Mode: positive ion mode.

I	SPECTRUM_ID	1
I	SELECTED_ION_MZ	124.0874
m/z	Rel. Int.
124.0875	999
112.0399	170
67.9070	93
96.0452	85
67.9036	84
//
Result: Ion formula probably C6H10N3+. This scan alone may not settle the call. It comes off at 669 s.

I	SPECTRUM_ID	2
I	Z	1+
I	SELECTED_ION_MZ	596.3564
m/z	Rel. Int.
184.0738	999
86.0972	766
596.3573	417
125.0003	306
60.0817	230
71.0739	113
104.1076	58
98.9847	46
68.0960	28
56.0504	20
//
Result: Likely the lipid PC 20:1;O2 (C28H54NO10P, [M+H]+). It comes off at 674 s.
Peak assignments: 596.3573 precursor; 184.0738 C5H15NO4P+; 125.0003 C2H6O4P+; 104.1076 C5H14NO+; 98.9847 H4O4P+; 86.0972 C5H12N+; 60.0817 C3H10N+

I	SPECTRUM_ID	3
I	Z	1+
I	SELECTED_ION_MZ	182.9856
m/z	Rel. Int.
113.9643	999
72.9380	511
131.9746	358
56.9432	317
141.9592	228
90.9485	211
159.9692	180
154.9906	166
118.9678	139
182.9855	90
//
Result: Reads as inorganic or metal-containing ion. It comes off at 675 s.

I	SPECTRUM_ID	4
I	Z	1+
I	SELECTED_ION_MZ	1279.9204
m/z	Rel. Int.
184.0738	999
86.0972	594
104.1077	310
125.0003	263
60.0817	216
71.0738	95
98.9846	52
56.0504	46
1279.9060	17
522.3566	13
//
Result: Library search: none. No confident formula. By mass alone: 104.1077 C5H14NO+, 86.0972 C5H12N+, 60.0817 C3H10N+. It comes off at 677 s.

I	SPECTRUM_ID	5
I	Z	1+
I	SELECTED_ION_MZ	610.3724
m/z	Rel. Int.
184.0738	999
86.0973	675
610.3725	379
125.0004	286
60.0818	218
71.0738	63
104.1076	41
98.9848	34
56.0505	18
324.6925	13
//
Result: A weak lead: PC 21:1;O2, C29H56NO10P, [M+H]+. It comes off at 678 s.
Peak assignments: 610.3725 precursor; 184.0738 C5H15NO4P+; 125.0004 C2H6O4P+; 104.1076 C5H14NO+; 86.0973 C5H12N+; 60.0818 C3H10N+

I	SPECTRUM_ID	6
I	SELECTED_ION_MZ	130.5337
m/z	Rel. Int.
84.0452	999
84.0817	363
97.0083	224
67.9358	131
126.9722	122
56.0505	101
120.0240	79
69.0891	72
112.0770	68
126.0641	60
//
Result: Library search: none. No confident formula. It comes off at 680 s.

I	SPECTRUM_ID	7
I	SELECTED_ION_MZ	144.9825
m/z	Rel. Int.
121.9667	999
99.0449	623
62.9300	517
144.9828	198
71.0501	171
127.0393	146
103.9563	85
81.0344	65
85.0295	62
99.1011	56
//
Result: Reads as inorganic or metal-containing ion. This scan alone may not settle the call. It comes off at 682 s.

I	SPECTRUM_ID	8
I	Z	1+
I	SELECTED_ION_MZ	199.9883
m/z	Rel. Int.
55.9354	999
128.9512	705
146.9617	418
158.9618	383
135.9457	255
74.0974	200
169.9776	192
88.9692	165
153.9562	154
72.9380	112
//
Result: Reads as inorganic or metal-containing ion. It comes off at 683 s.

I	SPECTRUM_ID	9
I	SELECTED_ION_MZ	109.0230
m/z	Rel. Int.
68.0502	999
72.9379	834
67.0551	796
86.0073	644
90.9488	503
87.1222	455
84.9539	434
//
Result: Reads as inorganic or metal-containing ion. This scan alone may not settle the call. It comes off at 684 s.

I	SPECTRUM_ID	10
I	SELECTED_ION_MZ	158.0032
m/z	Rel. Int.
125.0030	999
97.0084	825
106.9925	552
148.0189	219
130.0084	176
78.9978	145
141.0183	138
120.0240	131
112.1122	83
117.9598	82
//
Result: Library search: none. No confident formula. Mass differences fit CO to 130.0084. It comes off at 685 s.

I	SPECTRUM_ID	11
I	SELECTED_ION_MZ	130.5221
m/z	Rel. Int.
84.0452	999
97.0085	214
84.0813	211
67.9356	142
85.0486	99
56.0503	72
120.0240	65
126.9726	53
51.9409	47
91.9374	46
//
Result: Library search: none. No confident formula. It comes off at 692 s.

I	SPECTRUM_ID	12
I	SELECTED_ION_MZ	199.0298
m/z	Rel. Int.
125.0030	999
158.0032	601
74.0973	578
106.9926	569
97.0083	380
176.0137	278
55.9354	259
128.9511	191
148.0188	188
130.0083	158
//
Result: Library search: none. No confident formula. It comes off at 693 s.

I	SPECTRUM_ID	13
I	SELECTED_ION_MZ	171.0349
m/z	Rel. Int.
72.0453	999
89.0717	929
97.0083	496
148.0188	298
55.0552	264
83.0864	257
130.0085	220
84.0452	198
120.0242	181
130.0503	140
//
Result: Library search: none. No confident formula. By mass alone: 84.0452 C4H6NO+, 55.0552 C4H7+. It comes off at 693 s.

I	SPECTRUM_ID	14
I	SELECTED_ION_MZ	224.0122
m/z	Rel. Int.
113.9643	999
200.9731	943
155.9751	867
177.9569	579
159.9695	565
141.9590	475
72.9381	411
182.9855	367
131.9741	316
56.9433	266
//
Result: Reads as inorganic or metal-containing ion. It comes off at 694 s.

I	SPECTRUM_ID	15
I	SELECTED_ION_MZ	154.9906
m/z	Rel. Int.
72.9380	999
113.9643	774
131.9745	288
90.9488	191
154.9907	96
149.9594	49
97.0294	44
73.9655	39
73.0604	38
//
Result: Reads as inorganic or metal-containing ion. It comes off at 695 s.

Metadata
Species: Mus musculus domesticus
Instrument: Q Exactive
Run details: material: serum
Title: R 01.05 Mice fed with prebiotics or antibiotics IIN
